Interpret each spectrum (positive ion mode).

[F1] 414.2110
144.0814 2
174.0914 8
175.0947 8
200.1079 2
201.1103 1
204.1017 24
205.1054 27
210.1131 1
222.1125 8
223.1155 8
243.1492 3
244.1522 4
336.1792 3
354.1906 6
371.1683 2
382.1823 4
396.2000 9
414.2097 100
Neutral losses: H2O to 396.2000, C2H4O2 to 354.1906. Best ion formula, uncertain: C23H29N2O5+. The selected precursor is its M+1 isotope peak. Observed at 298 s.

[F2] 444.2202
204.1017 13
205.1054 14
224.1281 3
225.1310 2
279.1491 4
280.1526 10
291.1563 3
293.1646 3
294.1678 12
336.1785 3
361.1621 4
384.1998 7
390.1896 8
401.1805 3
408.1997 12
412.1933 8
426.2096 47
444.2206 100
Neutral losses: H2O to 426.2096, CH4O to 412.1933, 2 H2O to 408.1997, 3 H2O to 390.1896. Best ion formula, uncertain: C24H31N2O6+. The selected precursor is its M+1 isotope peak. Observed at 274 s.

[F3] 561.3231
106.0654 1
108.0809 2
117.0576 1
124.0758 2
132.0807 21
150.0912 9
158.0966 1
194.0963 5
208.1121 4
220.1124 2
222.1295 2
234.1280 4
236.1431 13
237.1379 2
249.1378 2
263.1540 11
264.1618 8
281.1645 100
Best ion formula, uncertain: C36H41N4O2+. Confidence 0.51. Observed at 306 s.

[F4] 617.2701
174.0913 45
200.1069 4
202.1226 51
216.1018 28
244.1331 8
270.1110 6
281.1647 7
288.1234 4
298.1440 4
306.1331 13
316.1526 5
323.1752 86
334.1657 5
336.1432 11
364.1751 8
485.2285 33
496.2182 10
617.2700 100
Neutral losses: C5H8O4 to 485.2285. Tentative formulas, best first: C31H41N2O11+ 0.14. Observed at 290 s.

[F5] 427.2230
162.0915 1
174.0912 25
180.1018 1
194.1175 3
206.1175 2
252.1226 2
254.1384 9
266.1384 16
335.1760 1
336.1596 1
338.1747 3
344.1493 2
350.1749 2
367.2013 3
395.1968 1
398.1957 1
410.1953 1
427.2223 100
Neutral losses: C2H4O2 to 367.2013. Tentatively COC(=O)C1C(OC(C)=O)CCC2CN3CCc4c([nH]c5cc(OC)ccc45)C3CC21 or a related isomer (C24H30N2O5, [M+H]+). Confidence 0.51. Observed at 312 s.
Possible structures for C24H30N2O5 [M+H]+ (probability): COC(=O)C1C(OC(C)=O)CCC2CN3CCc4c([nH]c5cc(OC)ccc45)C3CC21 (0.28); COC(=O)C1C(OC(C)=O)CCC2CN3CCc4c([nH]c5ccc(OC)cc45)C3CC21 (0.15); other (0.57)

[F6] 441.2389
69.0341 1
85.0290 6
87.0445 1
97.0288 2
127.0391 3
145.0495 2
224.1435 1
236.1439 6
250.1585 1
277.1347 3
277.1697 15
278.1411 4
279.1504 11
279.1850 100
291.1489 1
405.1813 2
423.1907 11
Neutral losses: C6H10O5 to 279.1850. Best ion formula, uncertain: C25H33N2O5+. Confidence 0.76. Observed at 292 s.

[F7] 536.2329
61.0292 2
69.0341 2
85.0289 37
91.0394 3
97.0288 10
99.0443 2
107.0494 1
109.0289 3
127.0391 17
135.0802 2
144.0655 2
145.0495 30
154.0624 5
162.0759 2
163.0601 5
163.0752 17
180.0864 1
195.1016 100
Fragments: 195.1016 C11H15O3+, 163.0752 C10H11O2+, 145.0495 C6H9O4+, 85.0289 C4H5O2+. Tentatively C=CCc1cc(OC)c(OC2OC(COC3OC(CO)C(O)C(O)C3O)C(O)C(O)C2O)c(OC)c1 or a related isomer (C23H34O13, [M+NH4]+). Confidence 0.52. Observed at 275 s.
Possible structures for C23H34O13 [M+NH4]+ (probability): C=CCc1cc(OC)c(OC2OC(COC3OC(CO)C(O)C(O)C3O)C(O)C(O)C2O)c(OC)c1 (0.23); other (0.77)

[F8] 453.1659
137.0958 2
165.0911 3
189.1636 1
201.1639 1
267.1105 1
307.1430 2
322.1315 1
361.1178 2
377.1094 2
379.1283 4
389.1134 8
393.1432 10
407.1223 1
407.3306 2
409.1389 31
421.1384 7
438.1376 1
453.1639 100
Tentative formulas, best first: C24H25N2O7+ 0.44. Observed at 313 s.

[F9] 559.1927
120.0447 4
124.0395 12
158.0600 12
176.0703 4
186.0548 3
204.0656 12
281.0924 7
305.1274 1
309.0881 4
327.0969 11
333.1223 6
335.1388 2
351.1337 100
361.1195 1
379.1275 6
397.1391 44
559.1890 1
Neutral losses: C6H10O5 to 397.1391. Likely formula C27H30N2O11 ([M+H]+, ion C27H31N2O11+). Confidence 0.85. Observed at 305 s.
Possible structures for C27H30N2O11 [M+H]+ (probability): C=CC1C(OC2OC(CO)C(O)C(O)C2O)OC=C2C(=O)N3C(C(=O)O)CC4(C(=O)Nc5ccccc54)C3CC21 (0.46); other (0.54)

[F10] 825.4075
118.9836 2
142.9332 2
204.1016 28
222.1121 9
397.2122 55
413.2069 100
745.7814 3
Best ion formula, uncertain: C46H57N4O10+. Confidence 0.73. Observed at 294 s.

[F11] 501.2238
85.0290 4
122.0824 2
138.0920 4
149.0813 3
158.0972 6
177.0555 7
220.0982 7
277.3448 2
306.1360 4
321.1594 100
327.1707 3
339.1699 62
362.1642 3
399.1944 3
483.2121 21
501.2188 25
Neutral losses: H2O to 483.2121, C6H10O5 to 339.1699, C6H12O6 to 321.1594. Assigned ions: 339.1699 C20H23N2O3+, 321.1594 C20H21N2O2+. Likely formula C26H32N2O8 ([M+H]+, ion C26H33N2O8+). Confidence 0.86. Observed at 305 s.

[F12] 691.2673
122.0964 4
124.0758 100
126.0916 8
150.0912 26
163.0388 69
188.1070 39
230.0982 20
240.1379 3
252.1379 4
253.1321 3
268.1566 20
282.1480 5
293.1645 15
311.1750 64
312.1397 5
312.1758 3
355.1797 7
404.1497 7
Low-mass fragments fit 126.0916 C7H12NO+, 124.0758 C7H10NO+. Tentative formulas, best first: C28H43N4O16+ 0.09. Observed at 295 s.

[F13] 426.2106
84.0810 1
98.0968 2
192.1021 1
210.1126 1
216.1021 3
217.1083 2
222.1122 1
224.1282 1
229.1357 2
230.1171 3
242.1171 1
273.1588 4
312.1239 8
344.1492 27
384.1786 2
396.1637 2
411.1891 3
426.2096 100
Low-mass fragments fit 98.0968 C6H12N+, 84.0810 C5H10N+. Tentative formulas, best first: C21H32NO8+ 0.09. Observed at 287 s.

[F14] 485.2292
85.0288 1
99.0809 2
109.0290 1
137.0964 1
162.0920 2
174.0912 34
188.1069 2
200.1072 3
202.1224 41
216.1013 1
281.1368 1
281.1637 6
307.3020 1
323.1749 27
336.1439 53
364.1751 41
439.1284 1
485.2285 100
Neutral losses: C6H10O5 to 323.1749. Tentative formulas, best first: C26H33N2O7+ 0.29. Observed at 302 s.

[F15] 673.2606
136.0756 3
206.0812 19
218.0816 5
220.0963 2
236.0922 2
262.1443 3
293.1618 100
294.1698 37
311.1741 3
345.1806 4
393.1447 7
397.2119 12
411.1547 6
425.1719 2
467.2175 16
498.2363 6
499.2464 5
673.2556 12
Tentative formulas, best first: C33H41N2O13+ 0.10. Observed at 306 s.

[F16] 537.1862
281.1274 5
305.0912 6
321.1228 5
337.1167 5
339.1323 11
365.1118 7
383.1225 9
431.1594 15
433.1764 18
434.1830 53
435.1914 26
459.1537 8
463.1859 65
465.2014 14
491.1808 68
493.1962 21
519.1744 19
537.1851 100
Neutral losses: H2O to 519.1744, CO2 to 493.1962, CH2O2 to 491.1808, C2H2O3 to 463.1859. Peaks explained: 493.1962 C26H26N6NaO3+, 491.1808 C26H24N6NaO3+. Best ion formula, uncertain: C27H26N6NaO5+. Confidence 0.57. Observed at 294 s.

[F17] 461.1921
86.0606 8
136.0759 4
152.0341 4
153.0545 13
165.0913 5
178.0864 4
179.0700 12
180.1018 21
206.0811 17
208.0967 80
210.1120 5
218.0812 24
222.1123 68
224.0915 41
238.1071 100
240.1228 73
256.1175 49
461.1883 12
Likely formula C23H28N2O8 ([M+H]+, ion C23H29N2O8+). Confidence 0.85. Observed at 298 s.

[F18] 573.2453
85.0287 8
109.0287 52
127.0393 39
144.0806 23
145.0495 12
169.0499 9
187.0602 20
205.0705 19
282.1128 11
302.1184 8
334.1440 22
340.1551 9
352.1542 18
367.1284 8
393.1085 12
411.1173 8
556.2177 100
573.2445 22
Neutral losses: NH3 to 556.2177. Low-mass fragments fit 144.0806 C10H10N+, 127.0393 C6H7O3+, 109.0287 C6H5O2+, 85.0287 C4H5O2+. Tentative formulas, best first: C29H37N2O10+ 0.53. If right, neutral C29H33NO10, [M+NH4]+. Observed at 304 s.

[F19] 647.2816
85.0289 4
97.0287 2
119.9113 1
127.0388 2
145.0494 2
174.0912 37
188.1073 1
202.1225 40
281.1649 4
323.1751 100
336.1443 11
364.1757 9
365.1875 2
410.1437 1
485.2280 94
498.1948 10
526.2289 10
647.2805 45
Neutral losses: C6H10O5 to 485.2280, C12H20O10 to 323.1751. Tentative formulas, best first: C32H43N2O12+ 0.22. Observed at 274 s.

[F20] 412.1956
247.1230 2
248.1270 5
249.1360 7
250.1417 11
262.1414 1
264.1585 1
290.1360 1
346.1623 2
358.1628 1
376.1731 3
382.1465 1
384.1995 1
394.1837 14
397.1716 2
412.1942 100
Neutral losses: C6H10O5 to 250.1417. Best ion formula, uncertain: C23H27N2O5+. The selected precursor is its M+1 isotope peak. Observed at 281 s.

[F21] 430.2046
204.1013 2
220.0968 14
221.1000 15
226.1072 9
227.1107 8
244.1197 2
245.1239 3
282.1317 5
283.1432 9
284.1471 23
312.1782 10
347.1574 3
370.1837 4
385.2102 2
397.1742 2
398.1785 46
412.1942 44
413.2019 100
Neutral losses: H2O to 412.1942, CH4O to 398.1785, C6H10O4 to 284.1471. Best ion formula, uncertain: C23H29N2O6+. The selected precursor is its M+1 isotope peak. Observed at 294 s.

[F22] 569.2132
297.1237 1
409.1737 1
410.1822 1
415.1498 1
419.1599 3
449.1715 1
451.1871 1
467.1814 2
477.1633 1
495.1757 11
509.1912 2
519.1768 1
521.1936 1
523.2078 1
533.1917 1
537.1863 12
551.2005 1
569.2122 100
Neutral losses: CH4O to 537.1863, C2H4O2 to 509.1912. Tentative formulas, best first: C29H33N2O10+ 0.69; C25H39NaO11P+ 0.15. If right, neutral C29H32N2O10, [M+H]+. Observed at 291 s.

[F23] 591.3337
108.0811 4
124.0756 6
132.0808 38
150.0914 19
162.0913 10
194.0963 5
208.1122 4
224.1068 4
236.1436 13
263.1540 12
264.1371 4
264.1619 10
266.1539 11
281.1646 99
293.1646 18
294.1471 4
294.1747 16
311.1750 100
Best ion formula, uncertain: C37H43N4O3+. Confidence 0.79. Observed at 306 s.

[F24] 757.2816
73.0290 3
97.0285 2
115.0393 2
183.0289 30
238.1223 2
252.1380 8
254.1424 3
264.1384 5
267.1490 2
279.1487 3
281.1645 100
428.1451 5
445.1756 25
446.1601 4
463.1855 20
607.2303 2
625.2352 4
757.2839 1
Tentative formulas, best first: C37H45N2O15+ 0.27. Observed at 299 s.

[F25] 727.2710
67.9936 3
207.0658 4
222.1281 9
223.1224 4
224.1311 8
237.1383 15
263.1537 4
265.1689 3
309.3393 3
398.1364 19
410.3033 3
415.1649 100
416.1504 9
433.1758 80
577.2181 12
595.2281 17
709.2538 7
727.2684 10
Neutral losses: C5H8O4 to 595.2281. Best ion formula, uncertain: C36H43N2O14+. Confidence 0.79. Observed at 300 s.

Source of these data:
Organism: Ochrosia elliptica
Mass spectrometer: Orbitrap Fusion
This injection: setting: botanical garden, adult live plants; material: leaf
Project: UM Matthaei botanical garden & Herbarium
